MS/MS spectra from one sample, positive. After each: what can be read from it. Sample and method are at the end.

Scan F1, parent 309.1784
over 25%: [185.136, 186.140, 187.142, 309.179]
The ion is C14H26N2NaO4+. Another ion of the same compound would help confirm this. Observed at 254 s.

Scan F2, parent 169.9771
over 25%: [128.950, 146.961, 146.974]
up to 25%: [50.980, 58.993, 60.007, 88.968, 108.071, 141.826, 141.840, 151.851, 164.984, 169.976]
Reads as inorganic or metal-containing ion. Observed at 258 s.

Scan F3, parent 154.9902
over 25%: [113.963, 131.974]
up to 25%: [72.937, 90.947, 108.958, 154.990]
Reads as inorganic or metal-containing ion. Observed at 263 s.

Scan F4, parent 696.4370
over 25%: [89.059 [C4H9O2+ from *CCOCCO], 133.086 [C6H13O3+ from *CCOCCOCCO]]
up to 25%: [87.044 [C4H7O2+], 107.070 [C4H11O3+ from *OCCOCCO], 131.070 [C6H11O3+], 177.112 [C8H17O4+ from *CCOCCOCCOCCO]]
[M+NH4]+ of C30H62O16, probably HO-PEG15-OH, OCCOCCOCCOCCOCCOCCOCCOCCOCCOCCOCCOCCOCCOCCOCCO. Observed at 264 s.
Structure candidates for C30H62O16 [M+NH4]+, most likely first: HO-PEG15-OH, OCCOCCOCCOCCOCCOCCOCCOCCOCCOCCOCCOCCOCCOCCOCCO, p=0.89; other, p=0.11

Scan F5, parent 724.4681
over 25%: [89.059 [C4H9O2+], 133.086 [C6H13O3+]]
up to 25%: [87.044 [C4H7O2+], 107.070 [C4H11O3+], 130.086, 131.071 [C6H11O3+], 177.112 [C8H17O4+], 324.681, 371.244, 416.917, 433.761, 436.389, 452.220, 557.214]
Ion formula probably C32H70NO16+. Observed at 264 s.
Structure candidates for C32H66O16 [M+NH4]+, most likely first: OCCOCCOCCOCCOCCOCCOCCOCCCCOCCOCCOCCOCCOCCOCCOCCO (in silico), p=0.11; CCOCCOCCOCCOCCOCCOCCOCCOCCOCCOCCOCCOCCOCCOCCOCCO, p=0.04; other, p=0.85

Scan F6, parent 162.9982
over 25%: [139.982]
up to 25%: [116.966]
Reads as inorganic or metal-containing ion. Observed at 268 s.

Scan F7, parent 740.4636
over 25%: [89.059 [C4H9O2+ from *CCOCCO], 133.086 [C6H13O3+ from *CCOCCOCCO]]
up to 25%: [87.044 [C4H7O2+], 107.070 [C4H11O3+ from *OCCOCCO], 131.070 [C6H11O3+], 175.097 [C8H15O4+], 177.112 [C8H17O4+ from *CCOCCOCCOCCO]]
[M+NH4]+ of C32H66O17, probably HO-PEG16-OH, OCCOCCOCCOCCOCCOCCOCCOCCOCCOCCOCCOCCOCCOCCOCCOCCO. Observed at 271 s.
Structure candidates for C32H66O17 [M+NH4]+, most likely first: HO-PEG16-OH, OCCOCCOCCOCCOCCOCCOCCOCCOCCOCCOCCOCCOCCOCCOCCOCCO, p=0.83; other, p=0.17

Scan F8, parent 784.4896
over 25%: [87.044 [C4H7O2+], 89.059 [C4H9O2+ from *CCOCCO], 133.086 [C6H13O3+ from *CCOCCOCCO]]
up to 25%: [55.059, 107.069 [C4H11O3+ from *OCCOCCO], 177.111 [C8H17O4+ from *CCOCCOCCOCCO], 227.794, 298.887, 316.958, 476.661, 487.215, 626.649, 757.448, 767.886]
[M+NH4]+ of C34H70O18, probably HO-PEG17-OH, OCCOCCOCCOCCOCCOCCOCCOCCOCCOCCOCCOCCOCCOCCOCCOCCOCCO. Observed at 278 s.
Structure candidates for C34H70O18 [M+NH4]+, most likely first: HO-PEG17-OH, OCCOCCOCCOCCOCCOCCOCCOCCOCCOCCOCCOCCOCCOCCOCCOCCOCCO, p=0.83; other, p=0.17

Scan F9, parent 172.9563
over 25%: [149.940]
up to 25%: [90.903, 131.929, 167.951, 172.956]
Reads as inorganic or metal-containing ion. Observed at 280 s.

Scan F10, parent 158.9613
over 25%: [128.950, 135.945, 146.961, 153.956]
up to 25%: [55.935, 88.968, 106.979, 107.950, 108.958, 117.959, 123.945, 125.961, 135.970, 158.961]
Reads as inorganic or metal-containing ion. Observed at 283 s.

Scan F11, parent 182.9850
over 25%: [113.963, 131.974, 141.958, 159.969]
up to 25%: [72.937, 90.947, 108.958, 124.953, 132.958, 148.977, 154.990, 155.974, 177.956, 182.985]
Reads as inorganic or metal-containing ion. Observed at 284 s.

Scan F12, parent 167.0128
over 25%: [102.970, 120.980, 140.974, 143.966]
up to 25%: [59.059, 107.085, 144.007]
Reads as inorganic or metal-containing ion. Observed at 286 s.

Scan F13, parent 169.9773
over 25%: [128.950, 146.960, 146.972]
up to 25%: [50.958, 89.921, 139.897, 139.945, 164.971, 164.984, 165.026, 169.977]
Reads as inorganic or metal-containing ion. Observed at 287 s.

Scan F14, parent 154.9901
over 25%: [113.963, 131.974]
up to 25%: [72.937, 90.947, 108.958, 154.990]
Reads as inorganic or metal-containing ion. Observed at 304 s.

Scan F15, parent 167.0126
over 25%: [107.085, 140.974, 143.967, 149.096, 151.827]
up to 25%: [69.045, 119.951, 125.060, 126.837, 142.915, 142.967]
Reads as inorganic or metal-containing ion. Observed at 307 s.

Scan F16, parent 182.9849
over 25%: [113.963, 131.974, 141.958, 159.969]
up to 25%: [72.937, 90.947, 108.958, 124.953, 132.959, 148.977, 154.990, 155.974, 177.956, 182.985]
Reads as inorganic or metal-containing ion. Observed at 308 s.

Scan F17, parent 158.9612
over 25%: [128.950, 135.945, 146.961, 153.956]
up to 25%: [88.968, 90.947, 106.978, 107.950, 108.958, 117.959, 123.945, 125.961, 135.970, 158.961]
Reads as inorganic or metal-containing ion. Observed at 310 s.

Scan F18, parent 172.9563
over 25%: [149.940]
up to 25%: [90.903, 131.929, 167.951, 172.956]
Reads as inorganic or metal-containing ion. Observed at 315 s.

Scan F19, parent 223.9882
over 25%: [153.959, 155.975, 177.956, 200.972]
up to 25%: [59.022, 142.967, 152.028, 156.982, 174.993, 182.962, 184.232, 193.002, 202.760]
Reads as inorganic or metal-containing ion. Observed at 316 s.

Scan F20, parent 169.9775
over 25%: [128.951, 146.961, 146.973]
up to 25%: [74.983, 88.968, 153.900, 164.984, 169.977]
Reads as inorganic or metal-containing ion. Observed at 324 s.

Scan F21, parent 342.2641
over 25%: [342.263 [C19H36NO4+ (precursor)]]
up to 25%: [58.063, 58.066 [C3H8N+], 81.070 [C6H9+], 84.081 [C5H10N+], 84.979, 123.117 [C9H15+], 140.143 [C9H18N+], 185.120, 198.986, 203.128 [C10H19O4+ (C9H17N lost)], 280.253, 325.072, 331.280]
Ion formula probably C19H36NO4+. This scan alone may not settle the call. Observed at 326 s.

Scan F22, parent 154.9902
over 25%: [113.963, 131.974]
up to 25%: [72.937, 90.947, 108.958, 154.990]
Reads as inorganic or metal-containing ion. Observed at 334 s.

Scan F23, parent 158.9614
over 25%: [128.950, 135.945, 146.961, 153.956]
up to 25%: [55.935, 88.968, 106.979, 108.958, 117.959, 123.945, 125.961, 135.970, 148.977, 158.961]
Reads as inorganic or metal-containing ion. Observed at 338 s.

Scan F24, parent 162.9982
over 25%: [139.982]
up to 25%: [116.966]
Reads as inorganic or metal-containing ion. This scan alone may not settle the call. Observed at 342 s.

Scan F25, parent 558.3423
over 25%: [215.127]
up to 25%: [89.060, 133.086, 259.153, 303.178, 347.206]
Tentative formulas, best first: C32H48NO7+, score 0.80. Assuming C32H48NO7+: fragment formulas: 347.206 C17H31O7+, 303.178 C15H27O6+, 259.153 C13H23O5+, 215.127 C11H19O4+. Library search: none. Observed at 356 s.

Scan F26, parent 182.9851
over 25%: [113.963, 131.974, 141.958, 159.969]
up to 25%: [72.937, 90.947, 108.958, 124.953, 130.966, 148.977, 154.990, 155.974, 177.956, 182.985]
Reads as inorganic or metal-containing ion. Observed at 361 s.

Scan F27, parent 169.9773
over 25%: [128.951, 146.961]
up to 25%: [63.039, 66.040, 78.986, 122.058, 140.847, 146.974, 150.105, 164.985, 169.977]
Reads as inorganic or metal-containing ion. Observed at 364 s.

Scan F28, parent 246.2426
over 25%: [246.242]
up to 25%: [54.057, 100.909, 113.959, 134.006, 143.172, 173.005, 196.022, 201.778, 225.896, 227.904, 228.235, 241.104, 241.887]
The ion is C14H32NO2+. This scan alone may not settle the call. Observed at 375 s.

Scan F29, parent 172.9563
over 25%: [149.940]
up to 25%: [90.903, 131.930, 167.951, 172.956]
Reads as inorganic or metal-containing ion. Observed at 378 s.

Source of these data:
MS platform: LTQ Orbitrap Elite
Run type: blank
Dataset: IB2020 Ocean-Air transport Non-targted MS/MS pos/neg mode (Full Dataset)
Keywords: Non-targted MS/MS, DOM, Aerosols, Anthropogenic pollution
